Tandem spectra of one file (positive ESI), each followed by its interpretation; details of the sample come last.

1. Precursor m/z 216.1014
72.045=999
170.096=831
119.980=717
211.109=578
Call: Ion formula probably C13H14NO2+. Confidence 0.81. The spectrum may be mixed. Eluted at 77 s. Collision energy 53.
Structure candidates for C13H13NO2 [M+H]+, most likely first: naphthalen-2-yl N,N-dimethylcarbamate, CN(C)C(=O)Oc1ccc2ccccc2c1 (12%) | not listed (88%)
Assigned peaks: 72.045 C3H6NO+ | 170.096 C12H12N+

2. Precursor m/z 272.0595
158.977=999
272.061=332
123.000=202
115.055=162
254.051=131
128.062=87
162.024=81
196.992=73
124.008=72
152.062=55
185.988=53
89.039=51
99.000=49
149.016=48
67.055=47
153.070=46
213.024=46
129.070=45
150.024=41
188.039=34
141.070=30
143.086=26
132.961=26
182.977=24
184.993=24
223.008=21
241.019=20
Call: Likely formula C13H15Cl2NO ([M+H]+, ion C13H16Cl2NO+). Confidence 0.80. Eluted at 77 s. Collision energy 53.
Structure candidates for C13H15Cl2NO [M+H]+, most likely first: CNC1(c2cccc(Cl)c2Cl)CCCCC1=O (in silico) (9%) | CNC1(c2ccc(Cl)c(Cl)c2)CCCCC1=O (in silico) (5%) | not listed (86%)
Assigned peaks: 67.055 C5H7+ | 89.039 C7H5+ | 99.000 C5H4Cl+ | 115.055 C9H7+ | 123.000 C7H4Cl+ | 129.070 C10H9+ | 149.016 C9H6Cl+ | 158.977 C7H5Cl2+ | 185.988 C8H6Cl2N+ | 196.992 C10H7Cl2+ | 213.024 C11H11Cl2+ | 254.051 C13H14Cl2N+ | 272.061 precursor

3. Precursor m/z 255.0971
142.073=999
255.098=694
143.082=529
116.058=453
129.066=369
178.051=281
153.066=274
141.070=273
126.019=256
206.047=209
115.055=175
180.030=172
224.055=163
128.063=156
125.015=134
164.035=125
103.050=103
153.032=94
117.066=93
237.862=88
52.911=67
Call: Ion formula probably C13H17ClNO2+. What was isolated is the M+1 isotope of that ion. Eluted at 70 s. Collision energy 53.

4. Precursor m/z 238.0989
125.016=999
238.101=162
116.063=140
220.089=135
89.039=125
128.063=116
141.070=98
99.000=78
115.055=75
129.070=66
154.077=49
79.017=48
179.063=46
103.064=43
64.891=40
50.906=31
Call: [M+H]+ of C13H16ClNO, probably Ketamine, CNC1(c2ccccc2Cl)CCCCC1=O. Class: Benzene and substituted derivatives. Confidence 0.83. Eluted at 73 s. Collision energy 53.
Structure candidates for C13H16ClNO [M+H]+, most likely first: Ketamine, CNC1(c2ccccc2Cl)CCCCC1=O (83%) | 1-(2-chlorophenyl)-2-methyliminocyclohexan-1-ol, CN=C1CCCCC1(O)c1ccccc1Cl (4%) | not listed (13%)
Assigned peaks: 89.039 C7H5+ | 99.000 C5H4Cl+ | 115.055 C9H7+ | 116.063 C9H8+• | 125.016 C7H6Cl+ chlorobenzyl | 128.063 C10H8+• | 129.070 C10H9+ | 141.070 C11H9+ | 179.063 C11H12Cl+ | 220.089 C13H15ClN+ | 238.101 precursor

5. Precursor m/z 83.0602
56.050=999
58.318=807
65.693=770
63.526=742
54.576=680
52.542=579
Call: Composition C4H7N2+; not identified further. A better scan would help confirm this. Some main peaks are unassigned, so the spectrum may be mixed. Eluted at 70 s. Collision energy 53.

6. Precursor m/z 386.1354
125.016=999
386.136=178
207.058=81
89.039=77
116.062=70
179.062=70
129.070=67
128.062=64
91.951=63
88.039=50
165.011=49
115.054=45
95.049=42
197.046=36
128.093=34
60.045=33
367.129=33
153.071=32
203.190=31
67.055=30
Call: Formula candidates: C17H25NO7P+ (score 0.33, explains 77%); C18H25ClNO6+ (score 0.11, explains 80%). Eluted at 67 s. Collision energy 53.

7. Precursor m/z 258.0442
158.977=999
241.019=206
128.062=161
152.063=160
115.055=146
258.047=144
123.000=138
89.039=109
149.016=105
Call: Composition C13H14ClKN+; not identified further. This ion alone may not settle the call. Some main peaks are unassigned, so the spectrum may be mixed. Eluted at 71 s. Collision energy 53.

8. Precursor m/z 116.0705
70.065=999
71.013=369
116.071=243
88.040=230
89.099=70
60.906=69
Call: Likely formula C5H9NO2 ([M+H]+, ion C5H10NO2+). Confidence 0.88. Eluted at 73 s. Collision energy 53.
Structure candidates for C5H9NO2 [M+H]+, most likely first: Proline, O=C(O)C1CCCN1 (41%) | not listed (59%)
Assigned peaks: 70.065 C4H8N+ | 71.013 C3H3O2+ | 88.040 C3H6NO2+ | 116.071 precursor

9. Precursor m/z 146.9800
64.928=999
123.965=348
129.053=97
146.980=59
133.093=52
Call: Reads as inorganic or metal-containing ion. Confidence 0.65. Eluted at 74 s. Collision energy 53.

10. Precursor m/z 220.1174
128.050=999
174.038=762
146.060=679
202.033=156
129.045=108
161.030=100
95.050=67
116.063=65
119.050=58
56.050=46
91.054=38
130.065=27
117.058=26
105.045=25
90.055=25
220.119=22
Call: Ion formula probably C9H18NO5+. The call may need more than this one scan. Some main peaks are unassigned, so the spectrum may be mixed. The spectrum may be mixed. Eluted at 74 s. Collision energy 53.

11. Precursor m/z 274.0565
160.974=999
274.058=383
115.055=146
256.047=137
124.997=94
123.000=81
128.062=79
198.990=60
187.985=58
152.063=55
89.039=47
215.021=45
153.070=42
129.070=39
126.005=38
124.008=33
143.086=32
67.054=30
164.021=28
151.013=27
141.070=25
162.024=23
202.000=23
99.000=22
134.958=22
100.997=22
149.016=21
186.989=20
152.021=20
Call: Ion formula probably C13H16Cl2NO+. What was isolated is the M+2 isotope of that ion. Eluted at 77 s. Collision energy 53.

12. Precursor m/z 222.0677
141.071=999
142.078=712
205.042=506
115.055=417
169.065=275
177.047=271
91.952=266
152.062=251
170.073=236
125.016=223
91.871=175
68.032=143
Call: [M+H]+ of C12H12ClNO, probably Dehydronorketamine, NC1(c2ccccc2Cl)CCC=CC1=O. Confidence 0.75. Eluted at 71 s. Collision energy 53.
Structure candidates for C12H12ClNO [M+H]+, most likely first: Dehydronorketamine, NC1(c2ccccc2Cl)CCC=CC1=O (75%) | not listed (25%)
Assigned peaks: 115.055 C9H7+ | 125.016 C7H6Cl+ chlorobenzyl | 141.071 C11H9+ | 142.078 C11H10+• | 152.062 C12H8+• | 169.065 C9H12ClN+• | 177.047 C11H10Cl+ | 205.042 C12H10ClO+

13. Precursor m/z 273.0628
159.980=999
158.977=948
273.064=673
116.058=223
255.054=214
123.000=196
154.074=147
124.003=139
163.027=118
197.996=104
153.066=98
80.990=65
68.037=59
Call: Ion formula probably C13H16Cl2NO+. What was isolated is the M+1 isotope of that ion. Eluted at 77 s. Collision energy 53.

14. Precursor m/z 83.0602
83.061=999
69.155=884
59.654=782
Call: Composition C4H7N2+; not identified further. A better scan would help confirm this. Some main peaks are unassigned, so the spectrum may be mixed. Eluted at 70 s. Collision energy 53.

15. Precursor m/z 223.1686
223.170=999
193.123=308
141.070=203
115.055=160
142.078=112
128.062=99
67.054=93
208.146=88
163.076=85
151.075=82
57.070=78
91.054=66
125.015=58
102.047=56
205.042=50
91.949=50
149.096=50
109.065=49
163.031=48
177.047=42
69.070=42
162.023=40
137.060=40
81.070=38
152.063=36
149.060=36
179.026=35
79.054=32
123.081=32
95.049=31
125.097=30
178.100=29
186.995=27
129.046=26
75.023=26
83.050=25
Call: Ion formula probably C14H23O2+. Confidence 0.70. Eluted at 67 s. Collision energy 53.
Assigned peaks: 57.070 C4H9+ | 67.054 C5H7+ | 69.070 C5H9+ | 79.054 C6H7+ | 81.070 C6H9+ | 83.050 C5H7O+ | 91.054 C7H7+ | 95.049 C6H7O+ | 102.047 C8H6+• | 109.065 C7H9O+ | 115.055 C9H7+ | 123.081 C8H11O+ | 125.097 C8H13O+ | 137.060 C8H9O2+ | 149.096 C10H13O+ | 151.075 C9H11O2+ | 193.123 C12H17O2+ | 208.146 C13H20O2+• | 223.170 precursor

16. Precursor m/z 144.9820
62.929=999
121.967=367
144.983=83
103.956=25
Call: Reads as inorganic or metal-containing ion. Confidence 0.80. Eluted at 70 s. Collision energy 53.

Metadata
Organism: Rattus norvegicus
Instrument: Thermo Q Exactive Orbitrap
Run details: treatment: fluoxetine; dose: 15 mg/kg/day; health: chronic social isolation (depression model); material: serum; time: 3 weeks treatment; chromatography: HILIC; SeQuant ZIC-HILIC (150 x 2.1mm,5um)
Title: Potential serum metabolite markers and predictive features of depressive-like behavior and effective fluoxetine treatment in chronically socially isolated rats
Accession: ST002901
